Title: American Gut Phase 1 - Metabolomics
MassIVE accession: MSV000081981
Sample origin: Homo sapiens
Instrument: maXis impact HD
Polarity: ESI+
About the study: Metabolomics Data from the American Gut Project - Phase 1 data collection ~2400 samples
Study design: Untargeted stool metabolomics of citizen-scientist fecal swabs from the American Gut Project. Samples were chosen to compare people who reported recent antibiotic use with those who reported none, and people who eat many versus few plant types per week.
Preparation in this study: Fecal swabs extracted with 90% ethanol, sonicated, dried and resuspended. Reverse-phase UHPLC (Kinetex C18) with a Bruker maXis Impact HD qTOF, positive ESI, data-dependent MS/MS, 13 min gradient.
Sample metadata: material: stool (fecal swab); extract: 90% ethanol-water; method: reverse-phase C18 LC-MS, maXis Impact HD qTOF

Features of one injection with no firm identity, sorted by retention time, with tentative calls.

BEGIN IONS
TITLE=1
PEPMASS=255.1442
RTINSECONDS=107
113.0673 3
125.0724 4
167.1176 10 C9H15N2O+ (loss of C2H4N2O2)
168.1157 4
195.1123 56 C10H15N2O2+ (loss of CH4N2O)
218.0476 3
233.0213 4
238.1178 100 C11H16N3O3+ (loss of NH3)
239.1227 17
255.1423 14 precursor
END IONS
Best ion formula, uncertain: C11H19N4O3+. A better scan would help confirm this. Estimated probability 0.86.

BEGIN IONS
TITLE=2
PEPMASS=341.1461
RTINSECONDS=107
116.0699 100 C5H10NO2+
118.0624 8
166.1016 9
169.0604 50 C7H9N2O3+
170.0674 8
173.0942 38 C12H13O+
213.1320 8 C9H17N4O2+
242.0928 12
295.1333 9
339.1632 12
END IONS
Best ion formula, uncertain: C14H21N4O6+. Estimated probability 0.58.
Possible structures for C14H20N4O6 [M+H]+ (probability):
  O=C(CNC(=O)C1CCC(=O)N1)NCC(=O)N1CCCC1C(=O)O (in silico), p=0.11
  not listed, p=0.89

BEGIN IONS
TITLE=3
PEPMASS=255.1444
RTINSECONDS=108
124.8935 3
125.0714 11 C6H9N2O+
154.0662 3
167.1173 11 C9H15N2O+ (loss of C2H4N2O2)
195.1118 55 C10H15N2O2+ (loss of CH4N2O)
196.1145 8
238.1169 100 C11H16N3O3+ (loss of NH3)
239.1192 15
239.1525 4
255.1411 6 precursor
END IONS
C11H19N4O3+; most likely C11H18N4O3 as [M+H]+. No structure assigned. Estimated probability 0.77.
Possible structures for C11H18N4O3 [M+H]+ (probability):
  NC(=O)NCCCC1NC(=O)C2CCCN2C1=O (in silico), p=0.22
  not listed, p=0.78

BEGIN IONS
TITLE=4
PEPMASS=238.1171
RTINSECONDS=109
86.0940 6
113.0355 8
113.0640 14
120.0798 7 C8H10N+
125.0704 9 C6H9N2O+
167.1184 21
195.1116 100 C10H15N2O2+ (loss of HNCO)
196.1131 15
210.1254 7
238.1194 39 precursor
END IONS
Best ion formula, uncertain: C11H16N3O3+. Another ion of the same compound would help confirm this. Estimated probability 0.53.

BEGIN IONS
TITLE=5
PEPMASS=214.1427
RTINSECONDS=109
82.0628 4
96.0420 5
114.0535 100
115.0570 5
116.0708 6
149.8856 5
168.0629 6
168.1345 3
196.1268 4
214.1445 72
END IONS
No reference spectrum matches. Ranked ion formulas (unconfirmed): C11H20NO3+ 0.28. Fragments with one fitting formula: 116.0708 C5H10NO2+.

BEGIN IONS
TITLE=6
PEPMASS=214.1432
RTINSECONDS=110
84.0791 5 C5H10N+
114.0540 91 C5H8NO2+
115.0581 12
133.1119 4
140.0691 6 C7H10NO2+ (loss of C4H10O)
168.0664 6
168.1372 9 C10H18NO+ (loss of CH2O2)
196.1248 3
198.0697 5
214.1427 100 precursor
END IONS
Best ion formula, uncertain: C11H20NO3+. A better scan would help confirm this. Estimated probability 0.75.

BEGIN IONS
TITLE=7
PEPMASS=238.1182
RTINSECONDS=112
120.0802 4
125.0687 8
133.0820 4
167.1164 20 C9H15N2O+ (loss of C2HNO2)
194.1306 4
195.1123 100 C10H15N2O2+ (loss of HNCO)
196.1204 9
210.1233 5 C10H16N3O2+ (loss of CO)
215.1345 3
238.1178 53 precursor
END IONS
Best ion formula, uncertain: C11H16N3O3+. Estimated probability 0.50.
Possible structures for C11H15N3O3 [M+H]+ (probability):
  O=C=NCCCCN1C(=O)C2CCCN2C1=O (in silico), p=0.10
  not listed, p=0.90

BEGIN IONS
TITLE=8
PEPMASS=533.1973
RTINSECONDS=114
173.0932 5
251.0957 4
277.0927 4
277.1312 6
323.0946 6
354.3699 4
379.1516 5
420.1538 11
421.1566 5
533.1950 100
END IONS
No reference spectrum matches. No formula scored well.

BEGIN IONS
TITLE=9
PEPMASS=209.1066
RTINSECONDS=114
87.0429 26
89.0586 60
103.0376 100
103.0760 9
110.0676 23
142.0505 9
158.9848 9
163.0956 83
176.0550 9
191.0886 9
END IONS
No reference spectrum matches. No formula scored well.

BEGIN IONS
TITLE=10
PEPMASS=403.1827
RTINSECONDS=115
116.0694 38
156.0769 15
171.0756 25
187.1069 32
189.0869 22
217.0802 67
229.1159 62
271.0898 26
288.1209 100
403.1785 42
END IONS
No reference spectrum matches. Ranked ion formulas (unconfirmed): C21H27N2O6+ 0.11; C16H27N4O8+ 0.10. Fragments with one fitting formula: 116.0694 C5H10NO2+.

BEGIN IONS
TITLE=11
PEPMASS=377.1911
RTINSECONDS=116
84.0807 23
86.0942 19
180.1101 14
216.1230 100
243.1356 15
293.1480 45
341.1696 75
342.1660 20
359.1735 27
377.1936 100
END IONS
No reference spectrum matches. No formula scored well. Precursor loses 2 H2O to 341.1696. Fragments with one fitting formula: 84.0807 C5H10N+.

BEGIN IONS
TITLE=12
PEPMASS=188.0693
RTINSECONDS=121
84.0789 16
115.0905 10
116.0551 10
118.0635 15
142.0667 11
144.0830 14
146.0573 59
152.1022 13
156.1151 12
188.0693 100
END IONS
The ion is C11H10NO2+.

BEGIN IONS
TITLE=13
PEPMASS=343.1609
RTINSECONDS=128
86.0953 100 C5H12N+
118.0853 7 C5H12NO2+
155.0448 18 C6H7N2O3+
169.0614 9
189.1221 10 C8H17N2O3+
240.1317 41 C11H18N3O3+
241.1384 8
268.1270 43 C12H18N3O4+ (loss of C2H5NO2)
325.1484 9 C14H21N4O5+ (loss of H2O)
343.1575 13 precursor
END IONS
Best ion formula, uncertain: C14H23N4O6+. Estimated probability 0.54.

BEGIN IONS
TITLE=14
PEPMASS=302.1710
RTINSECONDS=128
84.0438 4
86.0938 6
87.0536 4 C3H7N2O+
102.0908 7 C5H12NO+
114.0901 4 C6H12NO+
116.0698 100 C5H10NO2+
117.0701 9 C9H9+
159.1114 74 C7H15N2O2+
187.1082 20 C11H13N3+•
283.1636 4
END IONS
[M+H]+ of C13H23N3O5; a weak lead is Ser-Val-Pro, CC(C)C(NC(=O)C(N)CO)C(=O)N1CCCC1C(=O)O or something close to it. Class: Carboxylic acids and derivatives. Estimated probability 0.69.
Possible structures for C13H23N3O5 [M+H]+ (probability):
  Ser-Val-Pro, CC(C)C(NC(=O)C(N)CO)C(=O)N1CCCC1C(=O)O, p=0.69
  not listed, p=0.31

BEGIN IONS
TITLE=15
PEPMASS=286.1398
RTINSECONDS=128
86.0962 11 C5H12N+
113.0341 13 C4H5N2O2+
141.1003 29 C7H13N2O+
169.0982 22
211.1071 100 C10H15N2O3+ (loss of C2H5NO2)
212.1113 9
258.1440 5 C11H20N3O4+ (loss of CO)
276.0775 4
284.1713 5
286.1415 28
END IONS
Best ion formula, uncertain: C12H20N3O5+. Estimated probability 0.68.

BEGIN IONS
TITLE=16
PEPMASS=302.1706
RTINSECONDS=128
102.0910 1
116.0697 100 C5H10NO2+
117.0712 3
118.0695 1
132.0666 2
159.1120 43 C7H15N2O2+
160.1147 2
187.1068 26 C8H15N2O3+
188.1065 2
215.1393 2
END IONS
Likely Ser-Val-Pro, CC(C)C(NC(=O)C(N)CO)C(=O)N1CCCC1C(=O)O or a close isomer (C13H23N3O5, [M+H]+). Class: Carboxylic acids and derivatives. Estimated probability 0.71.
Possible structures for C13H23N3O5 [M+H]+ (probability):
  Ser-Val-Pro, CC(C)C(NC(=O)C(N)CO)C(=O)N1CCCC1C(=O)O, p=0.71
  not listed, p=0.29

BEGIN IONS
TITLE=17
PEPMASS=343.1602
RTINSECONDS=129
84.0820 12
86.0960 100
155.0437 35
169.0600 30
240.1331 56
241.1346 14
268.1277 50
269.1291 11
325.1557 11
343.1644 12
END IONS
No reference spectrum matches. No formula scored well. Precursor loses C2H5NO2 to 268.1277. Fragments with one fitting formula: 155.0437 C6H7N2O3+, 86.0960 C5H12N+.

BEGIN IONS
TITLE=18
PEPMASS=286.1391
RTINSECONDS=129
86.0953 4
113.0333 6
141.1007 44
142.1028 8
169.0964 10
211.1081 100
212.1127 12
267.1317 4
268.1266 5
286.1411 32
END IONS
C12H20N3O5+; most likely C12H19N3O5 as [M+H]+. No structure assigned.

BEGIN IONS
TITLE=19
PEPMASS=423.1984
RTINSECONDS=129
165.0769 4 C7H9N4O+
190.0609 11
193.0724 4 C10H11NO3+•
207.0865 5
217.0723 5 C12H11NO3+•
235.0818 34 C10H11N4O3+
264.1096 4 C16H14N3O+
292.1053 17 C17H14N3O2+
405.1903 3
423.1983 100 precursor
END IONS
Best ion formula, uncertain: C18H27N6O6+. Estimated probability 0.68.

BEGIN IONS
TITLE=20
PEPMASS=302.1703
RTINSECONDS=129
86.0593 2
114.0917 3
116.0697 100 C5H10NO2+
117.0730 4
159.1119 66 C7H15N2O2+
160.1162 3
187.1061 28 C8H15N2O3+
188.1136 2
215.1347 2
302.1695 6 precursor
END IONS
Likely Ser-Val-Pro, CC(C)C(NC(=O)C(N)CO)C(=O)N1CCCC1C(=O)O or a close isomer (C13H23N3O5, [M+H]+). Class: Carboxylic acids and derivatives. Estimated probability 0.72.
Possible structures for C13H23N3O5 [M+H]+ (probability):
  Ser-Val-Pro, CC(C)C(NC(=O)C(N)CO)C(=O)N1CCCC1C(=O)O, p=0.72
  not listed, p=0.28

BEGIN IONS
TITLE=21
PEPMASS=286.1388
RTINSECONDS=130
86.0955 6 C5H12N+
138.0511 4
141.1026 31
142.1054 4
154.0855 6 C8H12NO2+
169.0964 11 C8H13N2O2+
211.1068 100 C10H15N2O3+ (loss of C2H5NO2)
212.1080 18
268.1253 4 C12H18N3O4+ (loss of H2O)
286.1366 30 precursor
END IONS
Best ion formula, uncertain: C12H20N3O5+. A better scan would help confirm this. Estimated probability 0.70.

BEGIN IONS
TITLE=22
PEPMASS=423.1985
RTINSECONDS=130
165.0758 4
190.0607 11 C9H8N3O2+
193.0712 3 C8H9N4O2+
207.0870 5 C9H11N4O2+
217.0713 5 C10H9N4O2+
235.0817 40 C10H11N4O3+
236.0834 5
292.1032 11 C12H14N5O4+
405.1903 3
423.1982 100 precursor
END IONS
Best ion formula, uncertain: C18H27N6O6+. Estimated probability 0.68.

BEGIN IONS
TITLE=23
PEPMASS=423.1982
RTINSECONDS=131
165.0759 3
190.0612 13
193.0716 4 C8H9N4O2+
207.0863 3
217.0721 4
235.0820 34 C10H11N4O3+
236.0846 4
292.1034 13
405.1883 3 C18H25N6O5+ (loss of H2O)
423.1976 100 precursor
END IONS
Best ion formula, uncertain: C18H27N6O6+. Estimated probability 0.68.

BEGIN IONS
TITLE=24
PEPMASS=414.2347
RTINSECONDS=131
86.0947 11 C5H12N+
132.0639 6 C5H10NO3+
139.0863 11 C7H11N2O+
167.0802 15 C8H11N2O2+
209.0923 27 C13H11N3+•
226.1171 23 C10H16N3O3+
283.1401 10
286.1386 7 C12H20N3O5+
368.2255 4 C17H30N5O4+ (loss of CH2O2)
414.2336 100 precursor
END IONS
Best ion formula, uncertain: C18H32N5O6+. A better scan would help confirm this. Estimated probability 0.80.

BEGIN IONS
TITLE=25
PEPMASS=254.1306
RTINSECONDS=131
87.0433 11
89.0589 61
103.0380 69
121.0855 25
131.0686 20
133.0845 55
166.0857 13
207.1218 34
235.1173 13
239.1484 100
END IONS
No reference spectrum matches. No formula scored well.

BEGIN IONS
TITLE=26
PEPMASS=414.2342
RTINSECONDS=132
132.0645 8 C5H10NO3+
139.0849 9 C7H11N2O+
167.0818 9
209.0918 13 C10H13N2O3+
226.1174 12 C10H16N3O3+
258.1442 4 C11H20N3O4+
283.1382 5 C12H19N4O4+
286.1373 4 C12H20N3O5+
301.1498 4 C12H21N4O5+
414.2350 100 precursor
END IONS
Best ion formula, uncertain: C18H32N5O6+. A better scan would help confirm this. Estimated probability 0.80.

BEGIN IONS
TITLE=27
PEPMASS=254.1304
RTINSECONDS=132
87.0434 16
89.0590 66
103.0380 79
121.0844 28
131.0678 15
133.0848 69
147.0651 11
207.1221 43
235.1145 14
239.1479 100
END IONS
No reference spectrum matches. No formula scored well.

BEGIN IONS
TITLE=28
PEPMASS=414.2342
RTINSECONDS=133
86.0964 7 C5H12N+
139.0850 20 C7H11N2O+
140.0904 4
167.0804 9 C8H11N2O2+
209.0905 15 C10H13N2O3+
226.1158 13 C10H16N3O3+
283.1397 11
286.1407 4
368.2262 4 C17H30N5O4+ (loss of CH2O2)
414.2330 100 precursor
END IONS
Best ion formula, uncertain: C18H32N5O6+. Estimated probability 0.81.

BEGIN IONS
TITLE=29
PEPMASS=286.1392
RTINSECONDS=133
86.0953 55 C5H12N+
103.0381 17 C4H7O3+
113.0349 18 C4H5N2O2+
141.1006 58 C7H13N2O+
155.0438 33 C6H7N2O3+
169.0992 25
211.1080 100
212.1102 21
231.0844 15 C8H13N3O5+•
286.1417 20
END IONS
C12H20N3O5+; most likely C12H19N3O5 as [M+H]+. No structure assigned. Estimated probability 0.82.

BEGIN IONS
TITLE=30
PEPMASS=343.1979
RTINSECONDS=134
86.0950 10 C5H12N+
116.0689 25 C5H10NO2+
133.0574 5
136.0746 6 C8H10NO+
143.1200 5
173.0910 100 C7H13N2O3+
174.0932 10
182.0988 7
199.1221 9 C13H15N2+
343.1936 8 precursor
END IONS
Best ion formula, uncertain: C15H27N4O5+. A better scan would help confirm this. Estimated probability 0.76.
Possible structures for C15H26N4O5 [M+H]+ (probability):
  Leu-Asn-Pro, CC(C)CC(N)C(=O)NC(CC(N)=O)C(=O)N1CCCC1C(=O)O, p=0.07
  Asn-Ile-Pro, CCC(C)C(NC(=O)C(N)CC(N)=O)C(=O)N1CCCC1C(=O)O, p=0.05
  Asn-Leu-Pro, CC(C)CC(NC(=O)C(N)CC(N)=O)C(=O)N1CCCC1C(=O)O, p=0.05
  not listed, p=0.83

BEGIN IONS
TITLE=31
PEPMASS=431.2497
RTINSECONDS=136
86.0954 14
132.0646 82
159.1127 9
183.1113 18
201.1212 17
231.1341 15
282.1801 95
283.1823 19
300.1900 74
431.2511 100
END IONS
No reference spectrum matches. Ranked ion formulas (unconfirmed): C19H35N4O7+ 0.08. Fragments with one fitting formula: 132.0646 C5H10NO3+, 86.0954 C5H12N+.

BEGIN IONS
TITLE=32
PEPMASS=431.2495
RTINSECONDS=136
86.0961 10 C5H12N+
132.0644 54 C5H10NO3+
173.1266 8 C8H17N2O2+
183.1129 17 C9H15N2O2+
201.1223 18 C9H17N2O3+
231.1332 28 C10H19N2O4+
282.1798 84 C14H24N3O3+
283.1836 14
300.1907 53 C14H26N3O4+
431.2492 100 precursor
END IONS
C19H35N4O7+; most likely C19H34N4O7 as [M+H]+. No structure assigned. Class: Carboxylic acids and derivatives. Estimated probability 0.82.

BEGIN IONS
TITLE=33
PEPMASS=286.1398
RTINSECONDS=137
85.0392 11 C3H5N2O+
86.0959 100 C5H12N+
113.0299 8
132.1014 56 C6H14NO2+
133.1036 7
141.1035 7
155.0434 59 C6H7N2O3+
240.1344 30 C11H18N3O3+ (loss of CH2O2)
268.1287 9 C12H18N3O4+ (loss of H2O)
286.1440 16
END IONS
C12H20N3O5+; most likely C12H19N3O5 as [M+H]+. No structure assigned. Class: Carboxylic acids and derivatives. Estimated probability 0.88.
Possible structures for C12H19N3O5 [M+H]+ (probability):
  CC(C)CC(NC(=O)CCC1NC(=O)NC1=O)C(=O)O, p=0.25
  not listed, p=0.75

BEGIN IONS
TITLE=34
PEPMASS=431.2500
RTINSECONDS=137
86.0954 12 C5H12N+
132.0645 53 C5H10NO3+
183.1114 15 C9H15N2O2+
201.1231 25 C9H17N2O3+
231.1326 27 C10H19N2O4+
282.1803 100 C14H24N3O3+
283.1836 11
300.1905 59 C14H26N3O4+
301.1949 9
431.2502 96 precursor
END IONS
C19H35N4O7+; most likely C19H34N4O7 as [M+H]+. No structure assigned. Class: Carboxylic acids and derivatives. Estimated probability 0.82.
